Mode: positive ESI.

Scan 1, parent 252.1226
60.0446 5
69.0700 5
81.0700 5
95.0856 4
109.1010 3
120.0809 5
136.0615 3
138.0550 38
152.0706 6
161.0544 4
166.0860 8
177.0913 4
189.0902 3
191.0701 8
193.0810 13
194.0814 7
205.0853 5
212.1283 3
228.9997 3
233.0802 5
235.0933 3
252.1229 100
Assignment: Tentative composition C13H18NO4+. It comes off at 46 s.
Peak assignments: 69.0700 C5H9+ (C8H9NO4 lost) | 81.0700 C6H9+ (C7H9NO4 lost) | 95.0856 C7H11+ (C6H7NO4 lost) | 109.1010 C8H13+ (C5H5NO4 lost) | 152.0706 C8H10NO2+ (C5H8O2 lost) | 166.0860 C9H12NO2+ (C4H6O2 lost) | 177.0913 C11H13O2+ (C2H5NO2 lost) | 189.0902 C12H13O2+ (CH5NO2 lost) | 191.0701 C11H11O3+ (C2H7NO lost) | 205.0853 C12H13O3+ (CH5NO lost) | 252.1229 C13H18NO4+ (precursor)

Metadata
Organism: Alternaria
Instrument: Q Exactive
Extract: ethyl acetate
Time: 3 weeks
Material: fungal culture extract
Method: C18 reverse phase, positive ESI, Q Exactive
Study: Chemical and Genetic Fungal Diversity
